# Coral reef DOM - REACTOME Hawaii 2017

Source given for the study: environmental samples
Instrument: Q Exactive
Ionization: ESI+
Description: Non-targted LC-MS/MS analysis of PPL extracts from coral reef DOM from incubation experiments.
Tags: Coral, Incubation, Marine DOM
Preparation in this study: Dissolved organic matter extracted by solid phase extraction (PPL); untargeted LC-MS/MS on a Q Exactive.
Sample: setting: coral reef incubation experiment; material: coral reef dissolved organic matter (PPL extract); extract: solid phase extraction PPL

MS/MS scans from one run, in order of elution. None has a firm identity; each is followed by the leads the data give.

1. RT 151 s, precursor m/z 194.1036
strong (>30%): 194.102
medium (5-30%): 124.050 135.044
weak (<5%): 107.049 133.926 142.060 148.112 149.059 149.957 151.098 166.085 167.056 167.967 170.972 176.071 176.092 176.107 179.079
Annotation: Fragments with one fitting formula: 151.098 C7H11N4+, 148.112 C10H14N+, 124.050 C5H6N3O+. No confident formula. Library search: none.

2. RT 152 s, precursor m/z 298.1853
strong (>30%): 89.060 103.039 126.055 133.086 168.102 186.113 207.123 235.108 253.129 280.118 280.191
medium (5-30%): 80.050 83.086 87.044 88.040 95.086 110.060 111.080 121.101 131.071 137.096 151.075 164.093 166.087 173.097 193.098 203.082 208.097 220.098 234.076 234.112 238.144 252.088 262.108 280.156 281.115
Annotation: Fragments with one fitting formula: 137.096 C9H13O+, 133.086 C6H13O3+, 126.055 C6H8NO2+, 111.080 C7H11O+, 110.060 C6H8NO+, 95.086 C7H11+, 89.060 C4H9O2+, 88.040 C3H6NO2+, 87.044 C4H7O2+, 83.086 C6H11+, 80.050 C5H6N+. No confident formula. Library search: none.

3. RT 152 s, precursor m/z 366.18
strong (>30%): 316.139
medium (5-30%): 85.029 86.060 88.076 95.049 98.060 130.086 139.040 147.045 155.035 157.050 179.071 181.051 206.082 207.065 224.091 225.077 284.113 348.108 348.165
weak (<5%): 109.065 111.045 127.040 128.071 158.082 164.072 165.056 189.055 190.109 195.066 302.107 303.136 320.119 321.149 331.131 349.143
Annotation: Fragments with one fitting formula: 139.040 C7H7O3+, 130.086 C6H12NO2+, 98.060 C5H8NO+, 95.049 C6H7O+, 88.076 C4H10NO+, 86.060 C4H8NO+, 85.029 C4H5O2+. No confident formula. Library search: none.

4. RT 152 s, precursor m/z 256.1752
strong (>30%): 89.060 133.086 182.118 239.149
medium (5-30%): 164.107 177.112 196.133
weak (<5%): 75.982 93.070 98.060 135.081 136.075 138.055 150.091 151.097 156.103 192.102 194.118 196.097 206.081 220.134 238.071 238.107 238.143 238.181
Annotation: No confident formula. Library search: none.

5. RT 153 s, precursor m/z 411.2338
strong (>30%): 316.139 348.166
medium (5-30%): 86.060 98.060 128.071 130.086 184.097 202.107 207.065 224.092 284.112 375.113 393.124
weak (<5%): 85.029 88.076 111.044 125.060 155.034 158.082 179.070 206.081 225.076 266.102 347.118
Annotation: Fragments with one fitting formula: 130.086 C6H12NO2+, 128.071 C6H10NO2+, 98.060 C5H8NO+, 86.060 C4H8NO+. No confident formula. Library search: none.

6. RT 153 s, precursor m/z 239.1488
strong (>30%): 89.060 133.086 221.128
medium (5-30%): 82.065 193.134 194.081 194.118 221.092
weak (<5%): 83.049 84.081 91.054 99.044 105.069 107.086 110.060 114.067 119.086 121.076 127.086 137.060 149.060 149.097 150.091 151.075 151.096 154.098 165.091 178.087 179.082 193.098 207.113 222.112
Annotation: Fragments with one fitting formula: 133.086 C6H13O3+, 89.060 C4H9O2+, 82.065 C5H8N+. No confident formula. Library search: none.

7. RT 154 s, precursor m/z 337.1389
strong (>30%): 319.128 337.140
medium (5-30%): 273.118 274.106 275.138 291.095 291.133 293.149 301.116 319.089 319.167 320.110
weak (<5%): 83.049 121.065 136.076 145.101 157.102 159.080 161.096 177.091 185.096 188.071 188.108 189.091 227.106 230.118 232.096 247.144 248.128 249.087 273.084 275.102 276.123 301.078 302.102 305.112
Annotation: Fragments with one fitting formula: 136.076 C8H10NO+, 121.065 C8H9O+, 83.049 C5H7O+. No confident formula. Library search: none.

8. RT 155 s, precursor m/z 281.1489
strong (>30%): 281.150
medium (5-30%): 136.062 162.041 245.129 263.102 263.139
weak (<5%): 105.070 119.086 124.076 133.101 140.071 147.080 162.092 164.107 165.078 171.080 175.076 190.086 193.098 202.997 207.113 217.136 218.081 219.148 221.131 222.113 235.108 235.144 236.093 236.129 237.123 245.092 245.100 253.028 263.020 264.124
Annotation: Fragments with one fitting formula: 162.041 C6H4N5O+, 136.062 C5H6N5+, 124.076 C7H10NO+. No confident formula. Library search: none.

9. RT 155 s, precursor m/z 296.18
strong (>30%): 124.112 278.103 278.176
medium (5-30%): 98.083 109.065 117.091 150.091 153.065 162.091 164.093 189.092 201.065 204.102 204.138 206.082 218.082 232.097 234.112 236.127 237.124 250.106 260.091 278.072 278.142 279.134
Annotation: Fragments with one fitting formula: 150.091 C9H12NO+, 124.112 C8H14N+, 117.091 C6H13O2+, 109.065 C7H9O+. No confident formula. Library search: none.

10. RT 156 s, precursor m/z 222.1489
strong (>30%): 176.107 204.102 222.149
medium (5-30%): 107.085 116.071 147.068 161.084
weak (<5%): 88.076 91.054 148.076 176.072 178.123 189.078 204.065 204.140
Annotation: Fragments with one fitting formula: 116.071 C5H10NO2+, 107.085 C8H11+, 91.054 C7H7+, 88.076 C4H10NO+. No confident formula. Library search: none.

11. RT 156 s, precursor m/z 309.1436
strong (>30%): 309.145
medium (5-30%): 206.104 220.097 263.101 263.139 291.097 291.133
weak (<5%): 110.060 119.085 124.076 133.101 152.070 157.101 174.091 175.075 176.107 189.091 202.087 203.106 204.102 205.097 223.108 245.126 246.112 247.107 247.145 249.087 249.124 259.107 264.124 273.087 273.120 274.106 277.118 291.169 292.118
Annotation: Fragments with one fitting formula: 157.101 C12H13+, 133.101 C10H13+, 124.076 C7H10NO+, 119.085 C9H11+, 110.060 C6H8NO+. No confident formula. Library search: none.

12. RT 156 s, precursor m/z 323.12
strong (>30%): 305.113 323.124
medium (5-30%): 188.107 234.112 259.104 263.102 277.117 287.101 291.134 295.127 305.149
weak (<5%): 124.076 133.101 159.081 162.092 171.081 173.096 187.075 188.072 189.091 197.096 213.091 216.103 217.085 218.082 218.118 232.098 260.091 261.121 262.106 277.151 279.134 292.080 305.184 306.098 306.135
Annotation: Fragments with one fitting formula: 133.101 C10H13+, 124.076 C7H10NO+. No confident formula. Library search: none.

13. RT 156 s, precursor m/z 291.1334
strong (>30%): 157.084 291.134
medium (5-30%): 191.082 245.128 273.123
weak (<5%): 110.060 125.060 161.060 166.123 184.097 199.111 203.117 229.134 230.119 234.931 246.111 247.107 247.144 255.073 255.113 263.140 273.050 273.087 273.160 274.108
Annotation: Fragments with one fitting formula: 125.060 C7H9O2+. No confident formula. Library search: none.

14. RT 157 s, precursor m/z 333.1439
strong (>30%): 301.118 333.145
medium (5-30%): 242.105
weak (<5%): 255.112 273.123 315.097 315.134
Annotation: No confident formula. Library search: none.

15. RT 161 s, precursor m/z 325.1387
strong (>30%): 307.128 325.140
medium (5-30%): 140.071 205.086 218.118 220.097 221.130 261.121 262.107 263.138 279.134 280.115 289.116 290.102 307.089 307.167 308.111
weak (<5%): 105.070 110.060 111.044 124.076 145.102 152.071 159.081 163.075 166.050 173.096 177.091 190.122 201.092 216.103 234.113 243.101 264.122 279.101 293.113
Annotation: Fragments with one fitting formula: 152.071 C8H10NO2+, 145.102 C11H13+, 140.071 C7H10NO2+, 124.076 C7H10NO+, 111.044 C6H7O2+, 110.060 C6H8NO+, 105.070 C8H9+. No confident formula. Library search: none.

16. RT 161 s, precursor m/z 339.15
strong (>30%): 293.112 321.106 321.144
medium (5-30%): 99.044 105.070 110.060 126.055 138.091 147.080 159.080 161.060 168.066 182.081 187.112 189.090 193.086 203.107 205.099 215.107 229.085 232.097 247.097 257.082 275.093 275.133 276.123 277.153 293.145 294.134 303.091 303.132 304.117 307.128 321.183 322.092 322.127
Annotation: Probably not a sample metabolite as such: calcium adduct ion, CaC11H29N3O4S+. Estimated probability 0.59.
